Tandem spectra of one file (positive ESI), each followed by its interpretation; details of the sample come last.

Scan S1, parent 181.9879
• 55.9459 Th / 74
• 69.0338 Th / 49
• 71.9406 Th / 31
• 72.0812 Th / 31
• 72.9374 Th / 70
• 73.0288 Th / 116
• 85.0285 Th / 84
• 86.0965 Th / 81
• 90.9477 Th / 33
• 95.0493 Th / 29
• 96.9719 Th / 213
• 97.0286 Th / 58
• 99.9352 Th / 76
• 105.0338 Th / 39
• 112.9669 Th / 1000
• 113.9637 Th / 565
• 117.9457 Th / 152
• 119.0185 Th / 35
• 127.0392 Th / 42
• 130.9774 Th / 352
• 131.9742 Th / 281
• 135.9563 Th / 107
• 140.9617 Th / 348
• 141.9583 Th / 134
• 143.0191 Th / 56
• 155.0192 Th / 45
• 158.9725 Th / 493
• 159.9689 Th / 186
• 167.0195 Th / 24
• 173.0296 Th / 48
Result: Reads as inorganic or metal-containing ion. This scan alone may not settle the call. (p = 0.76). Retention 15 s.

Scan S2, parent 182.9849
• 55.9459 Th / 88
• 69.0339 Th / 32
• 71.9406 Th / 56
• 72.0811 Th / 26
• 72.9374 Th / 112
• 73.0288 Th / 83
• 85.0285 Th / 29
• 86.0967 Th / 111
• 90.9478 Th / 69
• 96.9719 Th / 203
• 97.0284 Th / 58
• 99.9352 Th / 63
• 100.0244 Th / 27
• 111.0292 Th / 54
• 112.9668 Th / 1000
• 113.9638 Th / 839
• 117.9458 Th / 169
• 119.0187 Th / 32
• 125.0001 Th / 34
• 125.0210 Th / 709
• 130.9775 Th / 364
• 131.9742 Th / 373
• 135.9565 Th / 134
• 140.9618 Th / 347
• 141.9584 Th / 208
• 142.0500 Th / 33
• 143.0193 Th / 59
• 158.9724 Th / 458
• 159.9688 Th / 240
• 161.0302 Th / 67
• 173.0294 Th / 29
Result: Probably not a sample metabolite as such: iron adduct ion, FeC5H7N2O2+. (p = 0.89). Retention 15 s.

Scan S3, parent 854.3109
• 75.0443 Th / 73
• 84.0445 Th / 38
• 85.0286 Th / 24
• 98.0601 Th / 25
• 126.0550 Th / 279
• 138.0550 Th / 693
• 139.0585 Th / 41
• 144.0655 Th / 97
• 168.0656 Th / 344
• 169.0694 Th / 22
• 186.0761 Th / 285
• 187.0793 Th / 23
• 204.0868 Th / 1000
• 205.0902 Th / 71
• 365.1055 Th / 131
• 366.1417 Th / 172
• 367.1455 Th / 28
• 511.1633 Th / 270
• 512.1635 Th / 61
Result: Ion C32H56NO25+, likely [M+H]+ of C32H55NO25; structure open. Class: Organooxygen compounds. (p = 0.99). Retention 16 s.
Possible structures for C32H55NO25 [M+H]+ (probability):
CC(=O)NC1C(OC2C(O)C(CO)OC(OC3C(CO)OC(O)C(O)C3O)C2O)OC(CO)C(OC2OC(C)C(O)C(O)C2O)C1OC1OC(CO)C(O)C(O)C1O (5%)
Glycan LNFP III, CC(=O)NC1C(OC2C(O)C(CO)OC(OC3C(CO)OC(O)C(O)C3O)C2O)OC(CO)C(OC2OC(CO)C(O)C(O)C2O)C1OC1OC(C)C(O)C(O)C1O (5%)
CC(=O)NC1C(OC2C(CO)OC(OC3C(CO)OC(O)C(O)C3O)C(O)C2O)OC(CO)C(OC2OC(CO)C(O)C(O)C2O)C1OC1OC(C)C(O)C(O)C1O (4%)
Lacto-N-fucopentaose-2, CC(=O)NC1C(OC2C(O)C(CO)OC(OC(C(O)CO)C(O)C(O)C=O)C2O)OC(CO)C(OC2OC(C)C(O)C(O)C2O)C1OC1OC(CO)C(O)C(O)C1O (4%)
something else (82%)
Fragment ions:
512.1635 C19H30NO15+
511.1633 C20H31O15+
366.1417 C14H24NO10+
365.1055 C24H15NO3+•
204.0868 C8H14NO5+
186.0761 C8H12NO4+
168.0656 C8H10NO3+
144.0655 C6H10NO3+
138.0550 C7H8NO2+
126.0550 C6H8NO2+
75.0443 C3H7O2+

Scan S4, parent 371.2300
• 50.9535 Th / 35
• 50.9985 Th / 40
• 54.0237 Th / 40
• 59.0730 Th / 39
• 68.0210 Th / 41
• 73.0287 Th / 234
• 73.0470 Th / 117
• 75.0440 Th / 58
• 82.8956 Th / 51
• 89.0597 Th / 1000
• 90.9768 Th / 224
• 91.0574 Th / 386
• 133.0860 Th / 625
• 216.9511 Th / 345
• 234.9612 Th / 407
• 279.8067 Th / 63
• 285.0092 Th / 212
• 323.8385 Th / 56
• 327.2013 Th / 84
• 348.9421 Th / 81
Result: [M+H]+ of C16H34O9; best candidate, uncertain: Octaethylene glycol, OCCOCCOCCOCCOCCOCCOCCOCCO. This scan alone may not settle the call. (p = 0.60). Retention 14 s.
Possible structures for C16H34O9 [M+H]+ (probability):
Octaethylene glycol, OCCOCCOCCOCCOCCOCCOCCOCCO (60%)
something else (40%)
Fragment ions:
327.2013 C14H31O8+ (C2H4O lost)
133.0860 C6H13O3+
89.0597 C4H9O2+
75.0440 C3H7O2+
73.0287 C3H5O2+

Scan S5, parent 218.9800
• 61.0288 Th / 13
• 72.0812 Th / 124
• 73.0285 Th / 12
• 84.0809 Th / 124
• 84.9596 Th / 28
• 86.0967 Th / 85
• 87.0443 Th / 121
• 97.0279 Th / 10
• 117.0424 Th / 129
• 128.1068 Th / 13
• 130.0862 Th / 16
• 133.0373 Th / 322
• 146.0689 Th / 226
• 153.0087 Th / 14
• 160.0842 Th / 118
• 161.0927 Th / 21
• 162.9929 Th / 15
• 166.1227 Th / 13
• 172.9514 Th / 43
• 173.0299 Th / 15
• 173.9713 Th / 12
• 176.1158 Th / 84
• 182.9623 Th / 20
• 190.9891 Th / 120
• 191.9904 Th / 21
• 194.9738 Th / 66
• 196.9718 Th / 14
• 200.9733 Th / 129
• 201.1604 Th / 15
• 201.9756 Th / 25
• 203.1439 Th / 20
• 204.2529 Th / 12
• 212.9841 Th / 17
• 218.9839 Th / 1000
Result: Reads as inorganic or metal-containing ion. This scan alone may not settle the call. (p = 0.78). Retention 14 s.

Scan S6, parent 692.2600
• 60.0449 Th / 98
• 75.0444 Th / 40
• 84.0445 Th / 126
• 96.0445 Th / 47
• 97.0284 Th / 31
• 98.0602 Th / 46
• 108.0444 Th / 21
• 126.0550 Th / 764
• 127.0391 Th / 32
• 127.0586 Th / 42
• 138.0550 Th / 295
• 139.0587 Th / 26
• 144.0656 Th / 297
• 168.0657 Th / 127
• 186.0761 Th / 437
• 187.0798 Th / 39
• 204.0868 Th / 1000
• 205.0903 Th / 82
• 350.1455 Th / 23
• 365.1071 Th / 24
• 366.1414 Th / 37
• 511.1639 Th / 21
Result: [M+H]+ of C26H45NO20; a weak lead is alpha-Galp-(1->4)-[alpha-Fucp-(1->2)]-Galp-(1->4)-GlcpNAc, CC(=O)NC1C(O)OC(CO)C(OC2OC(CO)C(OC3OC(CO)C(O)C(O)C3O)C(O)C2OC2OC(C)C(O)C(O)C2O)C1O or something close to it. Class: Organooxygen compounds. (p = 0.52). Retention 16 s.
Fragment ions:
204.0868 C8H14NO5+
186.0761 C8H12NO4+
168.0657 C8H10NO3+
144.0656 C6H10NO3+
138.0550 C7H8NO2+
126.0550 C6H8NO2+
98.0602 C5H8NO+
96.0445 C5H6NO+
84.0445 C4H6NO+
60.0449 C2H6NO+

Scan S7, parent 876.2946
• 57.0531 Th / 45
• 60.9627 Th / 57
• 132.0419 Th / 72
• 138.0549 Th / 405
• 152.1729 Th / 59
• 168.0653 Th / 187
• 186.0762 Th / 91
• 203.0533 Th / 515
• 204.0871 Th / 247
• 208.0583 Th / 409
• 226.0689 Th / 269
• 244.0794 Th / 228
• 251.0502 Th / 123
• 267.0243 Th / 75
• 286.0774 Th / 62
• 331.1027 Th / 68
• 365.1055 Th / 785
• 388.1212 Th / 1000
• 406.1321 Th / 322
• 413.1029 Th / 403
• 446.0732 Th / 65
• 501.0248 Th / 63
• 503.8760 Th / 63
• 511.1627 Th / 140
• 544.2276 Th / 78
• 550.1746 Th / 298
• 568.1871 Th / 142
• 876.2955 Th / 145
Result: Ion C32H55NNaO25+, likely [M+Na]+ of C32H55NO25; structure open. Class: Organooxygen compounds. (p = 0.93). Retention 16 s.
Possible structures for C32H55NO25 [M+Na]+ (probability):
Lacto-N-fucopentaose V, CC(=O)NC1C(OC2C(O)C(CO)OC(OC(C(O)CO)C(OC3OC(C)C(O)C(O)C3O)C(O)C=O)C2O)OC(CO)C(O)C1OC1OC(CO)C(O)C(O)C1O (20%)
CC(=O)NC1C(OC2C(O)C(CO)OC(OC3C(CO)OC(O)C(O)C3OC3OC(C)C(O)C(O)C3O)C2O)OC(CO)C(O)C1OC1OC(CO)C(O)C(O)C1O (17%)
CC(=O)NC1C(OC2C(O)C(CO)OC(OC3C(CO)OC(O)C(O)C3O)C2O)OC(CO)C(OC2OC(C)C(O)C(O)C2O)C1OC1OC(CO)C(O)C(O)C1O (11%)
CC(=O)NC1C(OC2C(O)C(CO)OC(OC3C(CO)OC(OC4OC(C)C(O)C(O)C4O)C(O)C3O)C2O)OC(CO)C(O)C1OC1OC(CO)C(O)C(O)C1O (6%)
something else (46%)
Fragment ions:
876.2955 C32H55NNaO25+ (precursor)
544.2276 C21H38NO15+
388.1212 C14H23NNaO10+
365.1055 C12H22NaO11+
331.1027 C14H19O9+
286.0774 C8H16NO10+
244.0794 C8H15NNaO6+
226.0689 C8H13NNaO5+
208.0583 C8H11NNaO4+
204.0871 C8H14NO5+
203.0533 C6H12NaO6+
186.0762 C8H12NO4+
168.0653 C8H10NO3+
138.0549 C7H8NO2+
132.0419 C6H7NNaO+

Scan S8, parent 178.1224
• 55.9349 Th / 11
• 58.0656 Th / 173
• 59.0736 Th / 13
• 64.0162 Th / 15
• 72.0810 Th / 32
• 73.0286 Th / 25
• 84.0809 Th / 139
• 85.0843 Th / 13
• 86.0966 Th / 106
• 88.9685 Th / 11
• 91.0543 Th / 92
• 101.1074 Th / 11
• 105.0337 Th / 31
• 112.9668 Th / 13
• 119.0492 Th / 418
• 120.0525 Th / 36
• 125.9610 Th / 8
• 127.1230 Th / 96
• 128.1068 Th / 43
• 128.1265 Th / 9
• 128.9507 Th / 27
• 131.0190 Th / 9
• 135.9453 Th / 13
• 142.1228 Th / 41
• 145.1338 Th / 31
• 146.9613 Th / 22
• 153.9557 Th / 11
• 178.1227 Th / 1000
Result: [M]+ of C11H16NO; best candidate, uncertain: trimethyl(phenacyl)azanium, C[N+](C)(C)CC(=O)c1ccccc1. (p = 0.60). Retention 15 s.
Possible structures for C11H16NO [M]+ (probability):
trimethyl(phenacyl)azanium, C[N+](C)(C)CC(=O)c1ccccc1 (60%)
something else (40%)
Fragment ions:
178.1227 C11H16NO+ (precursor)
128.1068 C7H14NO+ (C4H2 lost)
119.0492 C8H7O+ (C3H9N lost)
105.0337 C7H5O+ (C4H11N lost)
91.0543 C7H7+ (C4H9NO lost)
86.0966 C5H12N+ (C6H4O lost)
84.0809 C5H10N+ (C6H6O lost)
72.0810 C4H10N+
58.0656 C3H8N+

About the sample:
Organism or sample type: Homo sapiens
MS platform: Q Exactive
Extract: ethanol-water (9:1)
Material: feces
Time: day 5
Method: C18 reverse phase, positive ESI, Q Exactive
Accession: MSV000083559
